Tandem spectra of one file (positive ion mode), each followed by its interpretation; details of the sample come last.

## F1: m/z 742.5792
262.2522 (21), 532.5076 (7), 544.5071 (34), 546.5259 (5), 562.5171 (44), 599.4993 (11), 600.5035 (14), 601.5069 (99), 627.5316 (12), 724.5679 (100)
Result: Composition C42H80NO9+; not identified further. Confidence 0.99. RT 372 s.
Peaks:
262.2522: C18H32N+
532.5076: C35H66NO2+
546.5259: C36H68NO2+
562.5171: C36H68NO3+
601.5069: C35H69O7+
627.5316: C41H71O4+

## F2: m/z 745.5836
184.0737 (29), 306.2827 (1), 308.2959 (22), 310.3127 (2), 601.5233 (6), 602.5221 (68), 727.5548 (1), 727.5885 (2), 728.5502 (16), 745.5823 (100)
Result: Tentatively the lipid SM 36:2;O3 (C41H82N2O7P, [M]+). Confidence 0.62. RT 354 s.
Peaks:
184.0737: C5H15NO4P+
308.2959: C20H38NO+
745.5823: C41H82N2O7P+ (precursor)

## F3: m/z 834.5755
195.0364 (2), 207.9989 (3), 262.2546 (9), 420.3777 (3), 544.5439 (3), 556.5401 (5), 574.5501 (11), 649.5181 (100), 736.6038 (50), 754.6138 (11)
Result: Ion formula probably C44H84NO11S+. This scan alone may not settle the call. Confidence 0.74. RT 341 s.
Peaks:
262.2546: C18H32N+
649.5181: C43H69O4+

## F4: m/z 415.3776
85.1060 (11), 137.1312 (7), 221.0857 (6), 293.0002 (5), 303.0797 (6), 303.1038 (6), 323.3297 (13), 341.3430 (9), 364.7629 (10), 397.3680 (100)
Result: Tentatively the lipid MG 22:0 (C25H50O4, [M+H]+). This scan alone may not settle the call. Confidence 0.54. RT 338 s.
Peaks:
323.3297: C22H43O+
341.3430: C22H45O2+
397.3680: C25H49O3+

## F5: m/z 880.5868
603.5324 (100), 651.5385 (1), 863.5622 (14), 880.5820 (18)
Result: Likely formula C45H83O13P ([M+NH4]+, ion C45H87NO13P+). Confidence 0.82. RT 349 s.
Peaks:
863.5622: C45H84O13P+

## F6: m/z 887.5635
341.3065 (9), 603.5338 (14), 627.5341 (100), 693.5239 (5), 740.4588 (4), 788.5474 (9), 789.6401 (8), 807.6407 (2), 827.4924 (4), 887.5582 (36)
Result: Tentatively the lipid PI 38:4 (C47H83O13P, [M+H]+). Confidence 0.63. RT 355 s.
Peaks:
341.3065: C21H41O3+
603.5338: C39H71O4+
627.5341: C41H71O4+
693.5239: C41H74O6P+
887.5582: C47H84O13P+ (precursor)

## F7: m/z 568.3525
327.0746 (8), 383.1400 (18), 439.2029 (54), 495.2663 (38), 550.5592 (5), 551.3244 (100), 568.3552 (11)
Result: Likely formula C34H47O4P ([M+NH4]+, ion C34H51NO4P+). Confidence 0.90. RT 346 s.
Peaks:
383.1400: C22H24O4P+
439.2029: C26H32O4P+
495.2663: C30H40O4P+
568.3552: C34H51NO4P+ (precursor)
Structure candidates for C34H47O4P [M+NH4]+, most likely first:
bis(2,4-ditert-butylphenyl) phenyl phosphate, CC(C)(C)c1ccc(OP(=O)(Oc2ccccc2)Oc2ccc(C(C)(C)C)cc2C(C)(C)C)c(C(C)(C)C)c1 22%
CC(C)(C)c1ccc(OP(=O)(Oc2ccc(C(C)(C)C)cc2)Oc2ccc(C(C)(C)C)cc2C(C)(C)C)cc1 (in silico) 12%
not listed 66%

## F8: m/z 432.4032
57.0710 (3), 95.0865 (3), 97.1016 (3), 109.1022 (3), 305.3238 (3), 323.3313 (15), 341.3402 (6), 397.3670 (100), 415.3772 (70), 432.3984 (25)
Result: Tentatively the lipid MG 22:0 (C25H50O4, [M+NH4]+). Confidence 0.66. RT 338 s.
Peaks:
323.3313: C22H43O+
341.3402: C22H45O2+
397.3670: C25H49O3+
415.3772: C25H51O4+

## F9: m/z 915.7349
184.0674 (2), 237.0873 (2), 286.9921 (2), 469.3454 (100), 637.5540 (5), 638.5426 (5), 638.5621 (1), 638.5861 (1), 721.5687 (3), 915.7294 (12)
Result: Ion formula probably C58H100NaO6+. This scan alone may not settle the call. Confidence 0.71. RT 337 s.
Structure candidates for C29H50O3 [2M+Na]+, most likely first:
Tocopherylquinone, CC1=C(C)C(=O)C(CCC(C)(O)CCCC(C)CCCC(C)CCCC(C)C)=C(C)C1=O 26%
not listed 74%

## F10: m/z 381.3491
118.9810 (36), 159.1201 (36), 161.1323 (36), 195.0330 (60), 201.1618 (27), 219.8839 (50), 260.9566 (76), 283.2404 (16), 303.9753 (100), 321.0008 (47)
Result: Not annotated. RT 350 s.

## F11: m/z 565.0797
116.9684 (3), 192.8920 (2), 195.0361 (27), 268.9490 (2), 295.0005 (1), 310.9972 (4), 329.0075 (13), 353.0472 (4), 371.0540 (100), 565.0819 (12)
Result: Tentative formulas, best first: C27H22N2O8PS+ (96% of fragment height). RT 338 s.

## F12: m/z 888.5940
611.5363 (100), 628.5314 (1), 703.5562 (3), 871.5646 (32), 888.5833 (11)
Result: Likely formula C47H83O12P ([M+NH4]+, ion C47H87NO12P+). Class: Glycerophospholipids. Confidence 0.82. RT 342 s.

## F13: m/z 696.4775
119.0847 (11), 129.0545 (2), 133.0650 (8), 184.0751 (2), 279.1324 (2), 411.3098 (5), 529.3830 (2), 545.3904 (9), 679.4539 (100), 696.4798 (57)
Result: Losses from the precursor: NH3 to 679.4539. Tentative formulas, best first: C37H66N3O9+ (100% of fragment height). RT 339 s.

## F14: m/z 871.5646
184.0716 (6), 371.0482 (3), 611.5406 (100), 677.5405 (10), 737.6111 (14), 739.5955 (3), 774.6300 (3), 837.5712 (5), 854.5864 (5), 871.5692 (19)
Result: Likely the lipid PI O-38:5 (C47H83O12P, [M+H]+). Confidence 0.80. RT 342 s.
Peaks:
611.5406: C41H71O3+
871.5692: C47H84O12P+ (precursor)

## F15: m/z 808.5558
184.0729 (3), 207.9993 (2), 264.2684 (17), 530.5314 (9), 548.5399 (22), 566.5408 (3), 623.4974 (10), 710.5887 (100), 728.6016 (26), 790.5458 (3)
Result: Composition C42H82NO11S+; not identified further. RT 339 s.

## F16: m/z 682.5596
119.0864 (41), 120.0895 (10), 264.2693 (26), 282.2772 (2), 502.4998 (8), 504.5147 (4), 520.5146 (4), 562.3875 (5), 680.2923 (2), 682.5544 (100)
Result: Losses from the precursor: C6H12O6 to 502.4998. Fragments with one fitting formula: 119.0864 C9H11+. RT 374 s.

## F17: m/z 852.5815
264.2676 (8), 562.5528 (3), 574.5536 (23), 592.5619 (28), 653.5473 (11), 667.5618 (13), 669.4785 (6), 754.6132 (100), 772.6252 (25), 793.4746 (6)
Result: Composition C44H86NO12S+; not identified further. RT 365 s.

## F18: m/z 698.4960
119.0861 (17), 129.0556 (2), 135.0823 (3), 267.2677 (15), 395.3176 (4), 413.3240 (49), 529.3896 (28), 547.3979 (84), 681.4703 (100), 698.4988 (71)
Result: Ion formula probably C42H68NO7+. Confidence 0.64. RT 358 s.
Peaks:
119.0861: C9H11+
267.2677: C18H35O+
529.3896: C33H53O5+
547.3979: C33H55O6+
681.4703: C42H65O7+
698.4988: C42H68NO7+ (precursor)
Structure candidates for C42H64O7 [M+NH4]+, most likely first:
CCCCCCCCCCCCCCCCCC(=O)OCC(O)C1OC(c2ccc(C)c(C)c2)OC2COC(c3ccc(C)c(C)c3)OC21 23%
not listed 77%

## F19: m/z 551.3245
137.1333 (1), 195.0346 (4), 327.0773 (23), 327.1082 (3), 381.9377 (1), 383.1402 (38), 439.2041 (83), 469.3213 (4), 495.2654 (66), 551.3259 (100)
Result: Tentatively bis(2,4-ditert-butylphenyl) phenyl phosphate, CC(C)(C)c1ccc(OP(=O)(Oc2ccccc2)Oc2ccc(C(C)(C)C)cc2C(C)(C)C)c(C(C)(C)C)c1 (C34H47O4P, [M+H]+). Confidence 0.55. RT 346 s.
Peaks:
327.0773: C18H16O4P+
383.1402: C22H24O4P+
439.2041: C26H32O4P+
495.2654: C30H40O4P+
551.3259: C34H48O4P+ (precursor)
Structure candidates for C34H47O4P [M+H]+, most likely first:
bis(2,4-ditert-butylphenyl) phenyl phosphate, CC(C)(C)c1ccc(OP(=O)(Oc2ccccc2)Oc2ccc(C(C)(C)C)cc2C(C)(C)C)c(C(C)(C)C)c1 55%
not listed 45%

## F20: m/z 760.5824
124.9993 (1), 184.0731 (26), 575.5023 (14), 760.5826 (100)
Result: Likely formula C42H82NO8P ([M+H]+, ion C42H83NO8P+). Class: Glycerophospholipids. Confidence 0.79. RT 339 s.
Peaks:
184.0731: C5H15NO4P+
575.5023: C37H67O4+
760.5826: C42H83NO8P+ (precursor)

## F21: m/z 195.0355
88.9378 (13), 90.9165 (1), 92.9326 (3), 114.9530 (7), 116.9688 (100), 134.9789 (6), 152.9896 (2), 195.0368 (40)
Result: Reads as inorganic or metal-containing ion. Confidence 0.80. RT 338 s.

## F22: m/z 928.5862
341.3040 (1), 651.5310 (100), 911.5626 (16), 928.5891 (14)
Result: Tentatively the lipid PI 40:6 (C49H83O13P, [M+NH4]+). Confidence 0.58. RT 345 s.
Peaks:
911.5626: C49H84O13P+
928.5891: C49H87NO13P+ (precursor)

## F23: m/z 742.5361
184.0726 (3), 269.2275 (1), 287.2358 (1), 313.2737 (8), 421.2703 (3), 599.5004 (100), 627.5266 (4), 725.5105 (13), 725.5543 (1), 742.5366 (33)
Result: Tentatively CCCCCC=CCC=CCC=CCC=CCCCC(=O)OC(COC(=O)CCCCCCCCCCCCCCC)COP(=O)(O)OCC or a related isomer (C41H73O8P, [M+NH4]+). Confidence 0.52. RT 352 s.
Peaks:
313.2737: C19H37O3+
725.5105: C41H74O8P+
742.5366: C41H77NO8P+ (precursor)
Structure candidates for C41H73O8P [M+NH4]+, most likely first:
CCCCCC=CCC=CCC=CCC=CCCCC(=O)OC(COC(=O)CCCCCCCCCCCCCCC)COP(=O)(O)OCC 52%
CCCCCC=CCC=CCC=CCC=CCCCC(=O)OCC(COP(=O)(O)OCC)OC(=O)CCCCCCCCCCCCCCC (in silico) 3%
not listed 45%

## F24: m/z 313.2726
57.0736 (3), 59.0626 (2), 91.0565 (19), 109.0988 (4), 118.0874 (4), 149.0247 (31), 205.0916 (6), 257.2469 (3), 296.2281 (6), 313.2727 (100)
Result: No confident match or formula. RT 340 s.

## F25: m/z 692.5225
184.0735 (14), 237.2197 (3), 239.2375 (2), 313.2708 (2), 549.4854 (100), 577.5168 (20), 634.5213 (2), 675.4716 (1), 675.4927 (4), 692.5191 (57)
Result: Likely formula C37H71O8P ([M+NH4]+, ion C37H75NO8P+). Confidence 0.90. RT 343 s.
Peaks:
184.0735: C5H15NO4P+
549.4854: C35H65O4+
692.5191: C37H75NO8P+ (precursor)
Structure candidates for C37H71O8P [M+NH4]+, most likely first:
CCCCCCCCC=CCCCCCCCC(=O)OC(COC(=O)CCCCCCCCCCCCC)COP(=O)(O)OCC 18%
CCCCCCC=CCCCCCCCC(=O)OC(COC(=O)CCCCCCCCCCCCCCC)COP(=O)(O)OCC 15%
CCCCCCCC=CCCCCCCCC(=O)OC(COC(=O)CCCCCCCCCCCCCC)COP(=O)(O)OCC 8%
CCCCCCCCC=CCCCCCCCCCC(=O)OC(COC(=O)CCCCCCCCCCC)COP(=O)(O)OCC 4%
CCCCCC=CCCCCCCCC(=O)OC(COC(=O)CCCCCCCCCCCCCCCC)COP(=O)(O)OCC 4%
not listed 51%

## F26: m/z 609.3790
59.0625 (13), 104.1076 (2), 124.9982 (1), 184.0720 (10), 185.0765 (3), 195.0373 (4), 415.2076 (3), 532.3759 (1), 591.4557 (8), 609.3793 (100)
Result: Ion formula probably C36H54N2O4P+. This ion alone may not settle the call. RT 343 s.

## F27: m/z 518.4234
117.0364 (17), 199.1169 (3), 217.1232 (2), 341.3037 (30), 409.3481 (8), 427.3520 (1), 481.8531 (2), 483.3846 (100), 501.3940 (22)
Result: Tentative formulas, best first: C29H60NO4S+ (81% of fragment height). RT 351 s.

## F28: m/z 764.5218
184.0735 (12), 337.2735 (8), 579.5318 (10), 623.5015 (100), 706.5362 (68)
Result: Composition C43H75NO8P+; not identified further. RT 369 s.

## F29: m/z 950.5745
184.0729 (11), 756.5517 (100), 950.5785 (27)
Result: Ion formula probably C49H86NNaO13P+. This ion alone may not settle the call. Confidence 0.56. RT 358 s.

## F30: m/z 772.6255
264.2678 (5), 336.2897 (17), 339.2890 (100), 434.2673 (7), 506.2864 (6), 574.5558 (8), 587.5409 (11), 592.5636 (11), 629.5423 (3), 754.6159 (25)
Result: Losses from the precursor: H2O to 754.6159, C6H12O6 to 592.5636. RT 364 s.

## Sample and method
Source: Mus musculus
Study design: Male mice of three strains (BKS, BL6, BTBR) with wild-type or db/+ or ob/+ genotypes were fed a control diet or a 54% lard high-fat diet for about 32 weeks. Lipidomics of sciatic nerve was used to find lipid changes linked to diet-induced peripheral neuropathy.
Material: sciatic nerve
Method: QTOF positive mode
Time: 36 weeks of age
Treatment: high-fat diet (54% kcal lard)
Genotype: wild type
Strain: BL6 (C57BL/6J)
Project: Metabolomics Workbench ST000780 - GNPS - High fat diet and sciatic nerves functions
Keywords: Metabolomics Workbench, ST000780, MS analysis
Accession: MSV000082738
